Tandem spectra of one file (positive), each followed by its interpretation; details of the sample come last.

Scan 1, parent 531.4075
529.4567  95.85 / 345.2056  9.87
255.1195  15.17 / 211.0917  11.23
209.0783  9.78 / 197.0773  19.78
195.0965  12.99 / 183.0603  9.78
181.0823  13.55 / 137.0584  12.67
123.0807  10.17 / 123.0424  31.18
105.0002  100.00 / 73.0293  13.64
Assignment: Ion formula C30H59O5S+; adduct and structure open. This scan alone may not settle the call. RT = 598 s

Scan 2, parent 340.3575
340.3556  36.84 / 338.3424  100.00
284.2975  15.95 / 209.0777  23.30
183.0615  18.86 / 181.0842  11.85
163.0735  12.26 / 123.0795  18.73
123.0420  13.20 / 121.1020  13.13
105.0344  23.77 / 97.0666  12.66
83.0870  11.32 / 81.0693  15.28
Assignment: Ion formula C22H46NO+; adduct and structure open. This scan alone may not settle the call. RT = 599 s

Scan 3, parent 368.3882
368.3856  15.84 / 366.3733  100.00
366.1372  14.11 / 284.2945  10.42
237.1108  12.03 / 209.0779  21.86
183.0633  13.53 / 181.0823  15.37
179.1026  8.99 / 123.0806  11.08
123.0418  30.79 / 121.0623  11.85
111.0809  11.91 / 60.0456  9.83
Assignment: Ion formula probably C24H50NO+. The call may need more than this one scan. RT = 602 s

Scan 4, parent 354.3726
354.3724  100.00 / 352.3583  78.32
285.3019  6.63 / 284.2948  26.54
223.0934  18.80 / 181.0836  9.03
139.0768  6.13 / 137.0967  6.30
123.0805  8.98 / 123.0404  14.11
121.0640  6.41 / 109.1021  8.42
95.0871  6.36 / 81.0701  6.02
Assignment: Ion formula C23H48NO+; adduct and structure open. RT = 602 s

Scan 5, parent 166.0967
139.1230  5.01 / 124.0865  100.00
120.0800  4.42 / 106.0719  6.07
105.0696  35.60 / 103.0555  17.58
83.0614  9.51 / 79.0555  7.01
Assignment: Losses from the precursor: C2H2O to 124.0865. Low-mass fragments fit 124.0865 C6H10N3+, 105.0696 C8H9+. RT = 602 s

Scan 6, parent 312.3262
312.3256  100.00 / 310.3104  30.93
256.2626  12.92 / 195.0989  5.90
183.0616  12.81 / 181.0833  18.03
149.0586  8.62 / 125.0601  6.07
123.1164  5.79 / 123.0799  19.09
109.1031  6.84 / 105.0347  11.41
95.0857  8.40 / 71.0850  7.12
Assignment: C20H42NO+; most likely C20H41NO as [M+H]+. No structure assigned. RT = 606 s

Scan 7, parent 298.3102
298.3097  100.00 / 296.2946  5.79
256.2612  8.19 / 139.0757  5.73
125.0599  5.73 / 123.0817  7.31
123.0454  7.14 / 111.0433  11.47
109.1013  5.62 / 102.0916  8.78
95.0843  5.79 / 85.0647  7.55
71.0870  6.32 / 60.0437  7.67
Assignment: Ion formula C19H40NO+; adduct and structure open. This scan alone may not settle the call. RT = 612 s

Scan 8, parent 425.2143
425.2162  9.50 <C20H34NaO8+ precursor> / 295.1485  11.13
237.1088  13.56 <C11H18NaO4+> / 219.1360  14.07 <C12H20NaO2+>
205.1219  17.85 <C13H17O2+> / 195.0989  10.36 <C9H16NaO3+>
191.1056  14.37 <C12H15O2+> / 181.0824  10.97 <C8H14NaO3+>
177.0892  21.40 <C9H14NaO2+> / 165.0907  100.00 <C10H13O2+>
163.1123  16.28 <C11H15O+> / 149.0958  16.64 <C10H13O+>
123.0420  13.34 <C5H8NaO2+> / 109.1014  10.21 <C8H13+>
Assignment: Ion formula probably C20H34NaO8+. The call may need more than this one scan. RT = 613 s

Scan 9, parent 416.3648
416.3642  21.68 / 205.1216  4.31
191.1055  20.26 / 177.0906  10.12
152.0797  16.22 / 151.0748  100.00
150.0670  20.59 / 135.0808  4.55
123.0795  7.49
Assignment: Ranked ion formulas (unconfirmed): C24H51NO2P+ 0.10. RT = 613 s

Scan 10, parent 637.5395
602.5196  17.48 / 601.5205  31.01
340.2933  24.19 / 339.2888  81.35 <C21H39O3+>
338.2741  21.29 / 337.2740  100.00 <C21H37O3+>
265.2508  9.69 / 263.2382  12.34
123.1167  13.76 <C9H15+> / 123.0420  17.22
121.1005  8.84 <C9H13+> / 109.1012  10.21 <C8H13+>
97.1008  8.23 <C7H13+> / 95.0845  10.30 <C7H11+>
Assignment: Ion formula probably C39H73O6+. RT = 618 s

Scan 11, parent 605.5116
605.5114  100.00 <C36H70NaO5+ precursor> / 603.4954  41.24
602.5238  2.29 / 329.1581  2.92
324.2589  8.13 / 323.2561  38.35 <C18H36NaO3+>
322.2434  3.14 / 321.2393  26.44 <C18H34NaO3+>
237.1099  3.51 <C11H18NaO4+> / 211.0917  2.24
197.0785  2.79 <C8H14NaO4+> / 181.0841  2.89 <C8H14NaO3+>
123.0799  2.49 <C8H11O+> / 111.0801  2.17 <C7H11O+>
Assignment: C36H70NaO5+; most likely C36H70O5 as [M+Na]+. No structure assigned. Class: Fatty Acyls. Another ion of the same compound would help confirm this. RT = 622 s

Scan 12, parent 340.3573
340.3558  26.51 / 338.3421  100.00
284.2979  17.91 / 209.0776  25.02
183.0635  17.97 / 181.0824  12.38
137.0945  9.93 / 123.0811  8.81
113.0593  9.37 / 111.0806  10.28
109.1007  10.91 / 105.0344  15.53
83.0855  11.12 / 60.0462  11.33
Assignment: Ion formula probably C22H46NO+. The call may need more than this one scan. RT = 630 s

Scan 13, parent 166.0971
125.0856  6.42 / 124.0873  100.00 <C6H10N3+ loss of C2H2O>
120.0801  4.98 / 105.0693  34.62
103.0538  7.79 / 83.0611  15.99 <C4H7N2+ loss of C4H5NO>
79.0559  5.74
Assignment: Ion formula probably C8H12N3O+. RT = 632 s

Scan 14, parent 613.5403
578.5239  23.01 / 577.5204  51.27
340.2929  17.29 / 339.2894  63.82 <C21H39O3+>
314.2771  22.23 / 313.2732  100.00 <C19H37O3+>
265.2524  6.99 <C18H33O+> / 247.2428  5.45
239.2377  6.03 / 123.0408  5.98
109.1009  7.71 <C8H13+> / 97.1018  5.30 <C7H13+>
95.0852  7.04 <C7H11+> / 83.0863  5.08 <C6H11+>
Assignment: Tentatively CCCCCCCCCCCCCCCC(=O)OC(CCCCCCCCCCC)CCCCCC(=O)OCC(O)CO or a related isomer (C37H72O6, [M+H]+). RT = 637 s

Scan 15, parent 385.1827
385.1808  18.54 <C17H30NaO8+ precursor> / 256.1248  15.03
255.1197  100.00 <C11H20NaO5+> / 253.0995  16.89
221.1192  14.03 / 197.0791  23.41 <C8H14NaO4+>
195.1007  19.12 <C11H15O3+> / 183.0621  58.40 <C7H12NaO4+>
181.0844  30.93 / 179.0677  18.75 <C8H12NaO3+>
164.0796  14.82 / 137.0578  33.64 <C6H10NaO2+>
123.0415  71.78 <C5H8NaO2+> / 121.0619  48.95 <C6H10NaO+>
Assignment: Ion formula probably C17H30NaO8+. RT = 658 s

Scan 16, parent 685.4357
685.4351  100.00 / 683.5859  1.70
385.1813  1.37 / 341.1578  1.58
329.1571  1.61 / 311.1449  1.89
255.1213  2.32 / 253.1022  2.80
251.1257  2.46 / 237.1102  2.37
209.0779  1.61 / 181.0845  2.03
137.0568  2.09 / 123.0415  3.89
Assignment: Ion formula C42H63NaO4P+; adduct and structure open. Another ion of the same compound would help confirm this. RT = 666 s

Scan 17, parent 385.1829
255.1205  100.00 <C11H20NaO5+> / 225.0725  13.61 <C9H14NaO5+>
223.0946  13.40 <C10H16NaO4+> / 209.0790  11.94 <C9H14NaO4+>
197.0777  10.71 <C8H14NaO4+> / 183.0628  50.63 <C7H12NaO4+>
181.0825  31.57 <C8H14NaO3+> / 179.1042  11.88 <C9H16NaO2+>
179.0666  15.05 / 165.0517  17.96 <C7H10NaO3+>
137.0568  17.88 <C6H10NaO2+> / 123.0417  54.05 <C5H8NaO2+>
121.0627  48.90 <C6H10NaO+> / 74.0975  17.68
Assignment: Ion formula probably C17H30NaO8+. RT = 687 s

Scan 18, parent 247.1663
165.1114  9.43 / 163.1117  4.60
148.0856  31.59 / 135.0802  7.72
125.0885  5.06 / 124.0869  100.00 <C6H10N3+>
107.0590  6.80 / 83.0627  4.25
Assignment: Ion formula probably C12H19N6+. The call may need more than this one scan. RT = 730 s

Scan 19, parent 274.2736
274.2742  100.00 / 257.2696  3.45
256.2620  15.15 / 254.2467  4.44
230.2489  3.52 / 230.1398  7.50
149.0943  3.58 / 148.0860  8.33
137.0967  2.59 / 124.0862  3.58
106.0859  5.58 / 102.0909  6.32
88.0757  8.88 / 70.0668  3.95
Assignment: Ion formula C16H36NO2+; adduct and structure open. RT = 730 s

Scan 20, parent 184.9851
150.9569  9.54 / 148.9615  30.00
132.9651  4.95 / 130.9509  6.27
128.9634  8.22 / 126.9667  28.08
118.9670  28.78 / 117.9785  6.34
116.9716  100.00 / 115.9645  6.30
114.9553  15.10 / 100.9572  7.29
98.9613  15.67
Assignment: Reads as inorganic or metal-containing ion. RT = 732 s

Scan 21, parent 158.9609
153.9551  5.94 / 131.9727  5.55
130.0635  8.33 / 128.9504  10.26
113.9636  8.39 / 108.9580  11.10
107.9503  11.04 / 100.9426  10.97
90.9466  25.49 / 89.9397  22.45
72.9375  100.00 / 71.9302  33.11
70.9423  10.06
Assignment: Reads as inorganic or metal-containing ion. RT = 746 s

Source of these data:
Sample origin: Homo sapiens
Mass spectrometer: maXis
Study design: Preterm infants born to mothers with or without a history of asthma were followed in the NICU. Stool (FS) and breast milk feed (BMS) samples were profiled by untargeted LC-MS/MS to compare metabolomes between maternal asthma and control groups over the first weeks of life.
Method: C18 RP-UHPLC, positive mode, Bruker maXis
Material: infant stool
Clinical group: preterm infant
Data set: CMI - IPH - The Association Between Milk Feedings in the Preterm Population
